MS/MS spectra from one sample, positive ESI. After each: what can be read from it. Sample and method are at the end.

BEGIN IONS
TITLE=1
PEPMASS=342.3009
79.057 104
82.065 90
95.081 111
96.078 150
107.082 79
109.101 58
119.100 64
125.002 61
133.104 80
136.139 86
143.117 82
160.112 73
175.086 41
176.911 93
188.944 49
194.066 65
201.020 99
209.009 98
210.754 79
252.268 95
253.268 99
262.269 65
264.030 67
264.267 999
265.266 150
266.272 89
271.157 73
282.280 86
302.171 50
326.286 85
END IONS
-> A weak lead: Cer 20:1;O2, C20H39NO3, [M+H]+. Observed at 443 s.
Assigned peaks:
  m/z 82.065 C5H8N+
  m/z 109.101 C8H13+
  m/z 160.112 C11H14N+
  m/z 252.268 C17H34N+ loss of C3H6O3
  m/z 264.267 C18H34N+ loss of C2H6O3
  m/z 282.280 C18H36NO+ loss of C2H4O2

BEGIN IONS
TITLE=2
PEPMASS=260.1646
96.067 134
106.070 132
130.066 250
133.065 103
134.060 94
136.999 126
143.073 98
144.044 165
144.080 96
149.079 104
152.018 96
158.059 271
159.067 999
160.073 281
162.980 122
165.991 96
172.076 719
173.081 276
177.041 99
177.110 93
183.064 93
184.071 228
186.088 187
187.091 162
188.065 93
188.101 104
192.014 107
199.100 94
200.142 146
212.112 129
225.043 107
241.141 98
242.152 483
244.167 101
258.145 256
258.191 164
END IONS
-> Ion C16H22NO2+, likely [M+H]+ of C16H21NO2; structure open. Observed at 233 s.
Assigned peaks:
  m/z 130.066 C9H8N+
  m/z 133.065 C9H9O+
  m/z 134.060 C8H8NO+
  m/z 144.044 C9H6NO+
  m/z 144.080 C10H10N+
  m/z 158.059 C10H8NO+
  m/z 172.076 C11H10NO+ loss of C5H12O
  m/z 200.142 C14H18N+ loss of C2H4O2
  m/z 242.152 C16H20NO+ loss of H2O
Chance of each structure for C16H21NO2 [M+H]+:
  2-(7-hydroxyheptyl)-1H-quinolin-4-one, O=c1cc(CCCCCCCO)[nH]c2ccccc12 (0.10)
  not listed (0.90)

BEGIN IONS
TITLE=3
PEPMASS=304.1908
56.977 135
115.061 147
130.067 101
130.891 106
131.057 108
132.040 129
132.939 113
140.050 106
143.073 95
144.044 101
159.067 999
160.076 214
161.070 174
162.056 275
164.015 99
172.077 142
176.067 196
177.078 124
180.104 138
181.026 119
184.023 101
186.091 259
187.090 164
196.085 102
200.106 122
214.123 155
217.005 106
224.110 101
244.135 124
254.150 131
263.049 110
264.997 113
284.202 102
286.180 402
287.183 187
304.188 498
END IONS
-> Best ion formula, uncertain: C18H26NO3+. Observed at 284 s.
Assigned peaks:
  m/z 140.050 C10H6N+
  m/z 144.044 C9H6NO+
  m/z 160.076 C10H10NO+
  m/z 162.056 C9H8NO2+
  m/z 172.077 C11H10NO+
  m/z 186.091 C12H12NO+
  m/z 200.106 C13H14NO+
  m/z 214.123 C14H16NO+ loss of C4H10O2
  m/z 286.180 C18H24NO2+ loss of H2O
  m/z 304.188 C18H26NO3+ (precursor)

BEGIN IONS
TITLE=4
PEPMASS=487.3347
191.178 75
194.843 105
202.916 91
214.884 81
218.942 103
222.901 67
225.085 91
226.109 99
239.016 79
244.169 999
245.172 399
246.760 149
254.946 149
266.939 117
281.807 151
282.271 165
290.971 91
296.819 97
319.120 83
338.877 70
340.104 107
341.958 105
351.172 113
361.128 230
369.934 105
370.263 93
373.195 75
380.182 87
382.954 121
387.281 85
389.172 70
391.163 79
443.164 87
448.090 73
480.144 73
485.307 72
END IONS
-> Best ion formula, uncertain: C32H43N2O2+. This scan alone may not settle the call. Some main peaks are unassigned, so the spectrum may be mixed. Observed at 329 s.

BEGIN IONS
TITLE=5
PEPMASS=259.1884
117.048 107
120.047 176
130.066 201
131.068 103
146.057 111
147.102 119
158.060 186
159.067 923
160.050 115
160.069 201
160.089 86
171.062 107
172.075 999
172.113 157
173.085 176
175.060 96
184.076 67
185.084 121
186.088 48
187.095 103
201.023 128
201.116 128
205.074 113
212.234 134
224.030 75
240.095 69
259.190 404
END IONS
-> Ion C17H24NO+, likely [M+H]+ of C17H23NO; structure open. What was isolated is the M+1 isotope of that ion. Observed at 353 s.

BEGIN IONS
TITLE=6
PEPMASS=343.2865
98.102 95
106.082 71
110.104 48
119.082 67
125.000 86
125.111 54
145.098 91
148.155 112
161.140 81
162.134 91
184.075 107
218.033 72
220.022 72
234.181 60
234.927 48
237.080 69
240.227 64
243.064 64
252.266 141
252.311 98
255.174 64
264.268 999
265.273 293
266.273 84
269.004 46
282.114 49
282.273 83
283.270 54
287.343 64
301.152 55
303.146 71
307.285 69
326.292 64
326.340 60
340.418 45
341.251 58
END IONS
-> Formula: undetermined. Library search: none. Observed at 444 s.

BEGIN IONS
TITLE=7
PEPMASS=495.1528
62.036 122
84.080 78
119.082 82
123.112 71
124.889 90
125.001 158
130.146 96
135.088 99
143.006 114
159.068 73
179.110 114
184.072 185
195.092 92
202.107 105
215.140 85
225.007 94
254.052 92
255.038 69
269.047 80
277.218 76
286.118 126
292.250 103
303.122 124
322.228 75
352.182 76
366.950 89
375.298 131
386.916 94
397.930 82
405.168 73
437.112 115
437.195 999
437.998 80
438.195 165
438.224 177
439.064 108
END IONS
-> Low-mass fragments fit 84.080 C5H10N+. Formula: undetermined. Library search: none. Observed at 369 s.

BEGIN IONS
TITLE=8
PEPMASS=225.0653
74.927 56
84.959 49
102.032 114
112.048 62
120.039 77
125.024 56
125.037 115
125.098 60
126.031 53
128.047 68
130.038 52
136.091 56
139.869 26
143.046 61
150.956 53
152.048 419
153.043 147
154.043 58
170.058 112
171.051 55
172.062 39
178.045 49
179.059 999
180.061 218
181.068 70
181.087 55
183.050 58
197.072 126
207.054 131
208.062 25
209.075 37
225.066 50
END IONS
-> Tentatively phenazine-1-carboxylic acid, O=C(O)c1cccc2nc3ccccc3nc12 or a related isomer (C13H8N2O2, [M+H]+). Observed at 275 s.
Assigned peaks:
  m/z 102.032 C7H4N+
  m/z 152.048 C11H6N+ loss of C2H3NO2
  m/z 179.059 C12H7N2+ loss of CH2O2
  m/z 197.072 C12H9N2O+ loss of CO
  m/z 207.054 C13H7N2O+ loss of H2O
  m/z 225.066 C13H9N2O2+ (precursor)

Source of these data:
Source given for the study: Homo sapiens
Mass spectrometer: maXis
Preparation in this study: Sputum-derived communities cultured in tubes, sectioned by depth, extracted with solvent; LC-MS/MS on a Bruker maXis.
Sample: treatment: untreated; material: sputum culture section
Project: 3D WinCF Tubes
Tags: cystic fibrosis
